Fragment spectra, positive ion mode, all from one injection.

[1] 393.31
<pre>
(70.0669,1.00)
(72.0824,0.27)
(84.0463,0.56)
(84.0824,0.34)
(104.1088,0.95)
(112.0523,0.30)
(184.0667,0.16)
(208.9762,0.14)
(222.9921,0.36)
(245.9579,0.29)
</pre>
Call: Reads as siloxane background ion. This scan alone may not settle the call. Confidence 0.93. Eluted at 125 s.

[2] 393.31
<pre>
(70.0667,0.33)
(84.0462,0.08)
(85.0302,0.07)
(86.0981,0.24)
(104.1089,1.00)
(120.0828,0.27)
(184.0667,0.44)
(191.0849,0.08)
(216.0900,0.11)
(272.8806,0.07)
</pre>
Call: Reads as siloxane background ion. This scan alone may not settle the call. Confidence 0.93. Eluted at 135 s.

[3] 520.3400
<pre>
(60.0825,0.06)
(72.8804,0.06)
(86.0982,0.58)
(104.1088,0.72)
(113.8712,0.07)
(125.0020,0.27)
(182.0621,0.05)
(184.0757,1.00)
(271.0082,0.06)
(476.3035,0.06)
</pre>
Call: Reads as siloxane background ion. This scan alone may not settle the call. Confidence 0.93. Eluted at 66 s.

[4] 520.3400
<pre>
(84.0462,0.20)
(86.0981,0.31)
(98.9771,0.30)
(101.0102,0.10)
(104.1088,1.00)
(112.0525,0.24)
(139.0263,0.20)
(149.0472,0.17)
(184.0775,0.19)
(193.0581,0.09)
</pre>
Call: Reads as siloxane background ion. This scan alone may not settle the call. Confidence 0.93. Eluted at 157 s.

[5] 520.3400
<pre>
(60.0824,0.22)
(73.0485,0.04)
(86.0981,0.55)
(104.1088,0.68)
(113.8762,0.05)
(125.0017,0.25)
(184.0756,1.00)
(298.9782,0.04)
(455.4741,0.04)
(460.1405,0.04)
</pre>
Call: Reads as siloxane background ion. This scan alone may not settle the call. Confidence 0.93. Eluted at 62 s.

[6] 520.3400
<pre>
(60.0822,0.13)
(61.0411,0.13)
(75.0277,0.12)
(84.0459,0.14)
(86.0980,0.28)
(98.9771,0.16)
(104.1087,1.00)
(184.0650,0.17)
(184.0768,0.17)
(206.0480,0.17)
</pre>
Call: Reads as siloxane background ion. This scan alone may not settle the call. Confidence 0.93. Eluted at 153 s.

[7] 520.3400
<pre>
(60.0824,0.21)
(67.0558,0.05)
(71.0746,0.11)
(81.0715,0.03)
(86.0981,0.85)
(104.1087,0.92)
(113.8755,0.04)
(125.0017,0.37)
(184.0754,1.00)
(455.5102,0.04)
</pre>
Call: Reads as siloxane background ion. This scan alone may not settle the call. Confidence 0.93. Eluted at 55 s.

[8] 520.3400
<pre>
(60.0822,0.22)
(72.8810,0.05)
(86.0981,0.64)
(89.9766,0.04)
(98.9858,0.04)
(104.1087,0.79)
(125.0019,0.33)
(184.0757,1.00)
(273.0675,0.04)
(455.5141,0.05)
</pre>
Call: Reads as siloxane background ion. This scan alone may not settle the call. Confidence 0.93. Eluted at 58 s.

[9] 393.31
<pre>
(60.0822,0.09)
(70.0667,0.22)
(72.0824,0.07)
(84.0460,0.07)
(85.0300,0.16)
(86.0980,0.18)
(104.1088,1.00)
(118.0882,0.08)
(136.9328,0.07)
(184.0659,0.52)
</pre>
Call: Reads as siloxane background ion. This scan alone may not settle the call. Confidence 0.93. Eluted at 131 s.

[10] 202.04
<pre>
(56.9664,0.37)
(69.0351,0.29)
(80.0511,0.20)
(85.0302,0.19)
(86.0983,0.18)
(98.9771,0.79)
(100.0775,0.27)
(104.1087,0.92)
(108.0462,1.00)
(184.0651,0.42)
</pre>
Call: Reads as inorganic or metal-containing ion. This scan alone may not settle the call. Confidence 0.78. Eluted at 169 s.

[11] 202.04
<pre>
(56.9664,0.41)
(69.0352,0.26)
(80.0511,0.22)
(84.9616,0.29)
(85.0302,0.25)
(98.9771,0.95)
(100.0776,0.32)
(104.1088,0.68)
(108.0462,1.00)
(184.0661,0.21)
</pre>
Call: Reads as inorganic or metal-containing ion. This scan alone may not settle the call. Confidence 0.78. Eluted at 180 s.

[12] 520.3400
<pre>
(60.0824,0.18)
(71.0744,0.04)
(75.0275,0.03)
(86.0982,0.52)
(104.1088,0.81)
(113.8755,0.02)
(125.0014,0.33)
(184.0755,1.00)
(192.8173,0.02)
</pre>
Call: Reads as siloxane background ion. This scan alone may not settle the call. Confidence 0.93. Eluted at 51 s.

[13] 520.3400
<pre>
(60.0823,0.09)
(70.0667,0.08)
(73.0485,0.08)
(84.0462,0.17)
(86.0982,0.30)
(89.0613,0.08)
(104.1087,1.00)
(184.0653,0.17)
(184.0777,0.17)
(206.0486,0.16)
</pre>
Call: Reads as siloxane background ion. This scan alone may not settle the call. Confidence 0.93. Eluted at 150 s.

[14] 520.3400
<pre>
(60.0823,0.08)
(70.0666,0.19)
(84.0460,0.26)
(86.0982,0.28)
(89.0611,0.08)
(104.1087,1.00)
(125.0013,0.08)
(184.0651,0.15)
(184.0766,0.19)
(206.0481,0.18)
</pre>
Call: Reads as siloxane background ion. This scan alone may not settle the call. Confidence 0.93. Eluted at 147 s.

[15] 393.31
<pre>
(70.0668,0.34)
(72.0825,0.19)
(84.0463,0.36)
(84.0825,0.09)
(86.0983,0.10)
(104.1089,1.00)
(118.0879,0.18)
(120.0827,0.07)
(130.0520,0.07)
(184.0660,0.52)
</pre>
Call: Reads as siloxane background ion. This scan alone may not settle the call. Confidence 0.93. Eluted at 128 s.

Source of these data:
Organisms in the study include: Bacteria, Fungi
Instrument: Q Exactive Plus
Sample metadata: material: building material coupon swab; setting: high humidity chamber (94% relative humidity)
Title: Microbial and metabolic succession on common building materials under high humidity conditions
Keywords: metabolomics, built environment
